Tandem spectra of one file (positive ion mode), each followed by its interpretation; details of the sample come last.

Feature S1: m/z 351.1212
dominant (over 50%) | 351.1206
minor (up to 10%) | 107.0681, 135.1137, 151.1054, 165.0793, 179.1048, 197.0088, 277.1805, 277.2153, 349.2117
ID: Best ion formula, uncertain: C19H20NaO5+. This ion alone may not settle the call. Elutes at 5.8 min.

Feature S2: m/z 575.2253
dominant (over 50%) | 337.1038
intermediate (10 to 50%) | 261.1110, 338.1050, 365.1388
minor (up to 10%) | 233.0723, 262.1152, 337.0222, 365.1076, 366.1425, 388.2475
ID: Best ion formula, uncertain: C31H36NaO9+. Elutes at 5.7 min.

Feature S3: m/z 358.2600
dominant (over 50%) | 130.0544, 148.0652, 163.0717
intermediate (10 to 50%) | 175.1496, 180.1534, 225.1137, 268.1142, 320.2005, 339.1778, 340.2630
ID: Composition C19H36NO5+; not identified further. This scan alone may not settle the call. Much of the strong signal is not assigned to this ion. Elutes at 5.9 min.

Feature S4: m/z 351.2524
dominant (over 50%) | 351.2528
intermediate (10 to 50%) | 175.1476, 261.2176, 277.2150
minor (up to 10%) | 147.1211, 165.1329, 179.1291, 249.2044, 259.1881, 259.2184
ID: Best ion formula, uncertain: C21H35O4+. This scan alone may not settle the call. Elutes at 5.7 min.

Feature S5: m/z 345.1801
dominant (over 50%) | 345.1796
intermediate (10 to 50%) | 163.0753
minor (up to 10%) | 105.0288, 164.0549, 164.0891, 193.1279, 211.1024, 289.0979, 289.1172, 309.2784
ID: Best ion formula, uncertain: C19H25N2O4+. Elutes at 5.8 min.
Annotated peaks: 345.1796 C19H25N2O4+ (precursor) | 289.1172 C15H17N2O4+ loss of C4H8 | 163.0753 C10H11O2+ | 105.0288 C2H5N2O3+

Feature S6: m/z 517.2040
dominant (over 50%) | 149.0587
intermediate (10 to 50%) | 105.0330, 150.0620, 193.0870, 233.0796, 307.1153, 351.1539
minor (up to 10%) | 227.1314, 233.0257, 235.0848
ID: Best ion formula, uncertain: C27H33O10+. This scan alone may not settle the call. Elutes at 5.8 min.
Annotated peaks: 307.1153 C16H19O6+ | 233.0796 C13H13O4+ | 193.0870 C11H13O3+ | 149.0587 C9H9O2+ | 105.0330 C7H5O+
Candidates for C27H32O10 [M+H]+, with the chance of each: O=C(CCCC(=O)OCCOCCOC(=O)c1ccccc1)OCCOCCOC(=O)c1ccccc1 (in silico) 0.12 | CC(C)(C(=O)OCCOCCOC(=O)c1ccccc1)C(=O)OCCOCCOC(=O)c1ccccc1 (in silico) 0.03 | none of these 0.85

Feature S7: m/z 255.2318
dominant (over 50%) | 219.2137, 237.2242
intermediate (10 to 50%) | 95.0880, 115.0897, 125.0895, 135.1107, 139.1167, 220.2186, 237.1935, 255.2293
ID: Best ion formula, uncertain: C16H31O2+. Much of the strong signal is not assigned to this ion. Elutes at 5.7 min.

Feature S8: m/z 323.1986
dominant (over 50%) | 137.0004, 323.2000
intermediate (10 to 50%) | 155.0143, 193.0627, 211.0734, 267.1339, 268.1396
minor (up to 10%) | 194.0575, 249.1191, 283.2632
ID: Best ion formula, uncertain: C15H32O5P+. Elutes at 5.8 min.
Annotated peaks: 323.2000 C15H32O5P+ (precursor) | 267.1339 C11H24O5P+ loss of C4H8 | 211.0734 C7H16O5P+ | 193.0627 C7H14O4P+ | 137.0004 C3H6O4P+
Candidates for C15H31O5P [M+H]+, with the chance of each: butyl 3-dibutoxyphosphorylpropanoate, CCCCOC(=O)CCP(=O)(OCCCC)OCCCC 0.42 | butyl 2-dibutoxyphosphorylpropanoate, CCCCOC(=O)C(C)P(=O)(OCCCC)OCCCC 0.07 | none of these 0.51

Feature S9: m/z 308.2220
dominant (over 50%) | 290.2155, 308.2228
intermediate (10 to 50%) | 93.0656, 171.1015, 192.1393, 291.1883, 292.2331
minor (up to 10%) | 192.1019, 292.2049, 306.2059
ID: Composition C18H30NO3+; not identified further. This scan alone may not settle the call. Elutes at 5.7 min.

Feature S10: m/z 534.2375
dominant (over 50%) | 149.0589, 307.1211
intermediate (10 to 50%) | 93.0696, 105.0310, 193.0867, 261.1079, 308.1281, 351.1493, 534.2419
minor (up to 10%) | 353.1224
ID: Best ion formula, uncertain: C27H36NO10+. This scan alone may not settle the call. Elutes at 5.8 min.
Annotated peaks: 353.1224 C17H21O8+ | 308.1281 C19H18NO3+ | 193.0867 C11H13O3+ | 149.0589 C9H9O2+ | 93.0696 C7H9+

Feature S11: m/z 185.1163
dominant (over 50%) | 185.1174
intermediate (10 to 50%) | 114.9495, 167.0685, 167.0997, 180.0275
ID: Composition C10H17O3+; not identified further. This scan alone may not settle the call. Elutes at 5.8 min.

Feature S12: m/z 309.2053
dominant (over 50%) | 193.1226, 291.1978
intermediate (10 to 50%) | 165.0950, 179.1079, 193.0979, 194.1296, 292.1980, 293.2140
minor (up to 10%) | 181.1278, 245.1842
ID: Best ion formula, uncertain: C18H29O4+. This scan alone may not settle the call. Elutes at 5.8 min.
Annotated peaks: 291.1978 C18H27O3+ loss of H2O | 193.1226 C12H17O2+ | 179.1079 C11H15O2+

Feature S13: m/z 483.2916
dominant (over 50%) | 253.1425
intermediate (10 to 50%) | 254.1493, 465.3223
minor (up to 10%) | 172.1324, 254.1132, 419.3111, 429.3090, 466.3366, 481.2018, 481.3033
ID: Best ion formula, uncertain: C24H44NaO8+. This scan alone may not settle the call. Elutes at 5.7 min.

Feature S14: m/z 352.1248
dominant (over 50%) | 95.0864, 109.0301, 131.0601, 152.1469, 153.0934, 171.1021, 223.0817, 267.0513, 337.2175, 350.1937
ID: Precursor loses C5H7NO3 to 223.0817. Small ions: 95.0864 C7H11+. Elutes at 5.8 min.

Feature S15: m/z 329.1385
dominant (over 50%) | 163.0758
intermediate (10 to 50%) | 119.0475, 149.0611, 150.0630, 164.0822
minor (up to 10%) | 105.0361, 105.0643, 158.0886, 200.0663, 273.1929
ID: Tentatively 2-(2-benzoyloxyethoxy)ethyl 4-methylbenzoate, Cc1ccc(C(=O)OCCOCCOC(=O)c2ccccc2)cc1 (C19H20O5, [M+H]+). Class: Benzene and substituted derivatives. Elutes at 5.7 min.
Annotated peaks: 163.0758 C10H11O2+ | 149.0611 C9H9O2+ | 119.0475 C8H7O+
Candidates for C19H20O5 [M+H]+, with the chance of each: 2-(2-benzoyloxyethoxy)ethyl 4-methylbenzoate, Cc1ccc(C(=O)OCCOCCOC(=O)c2ccccc2)cc1 0.60 | none of these 0.40

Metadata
Sample origin: Homo sapiens
Instrument: maXis
Study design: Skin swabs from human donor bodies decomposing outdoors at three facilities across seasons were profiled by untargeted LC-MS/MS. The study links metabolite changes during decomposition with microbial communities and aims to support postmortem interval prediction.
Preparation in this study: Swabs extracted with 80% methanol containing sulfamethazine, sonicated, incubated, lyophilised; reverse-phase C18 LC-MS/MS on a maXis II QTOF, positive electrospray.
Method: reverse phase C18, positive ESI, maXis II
Extract: 80% methanol
Clinical group: deceased
Treatment: decomposition of donor body outdoors
Material: skin swab
Dataset: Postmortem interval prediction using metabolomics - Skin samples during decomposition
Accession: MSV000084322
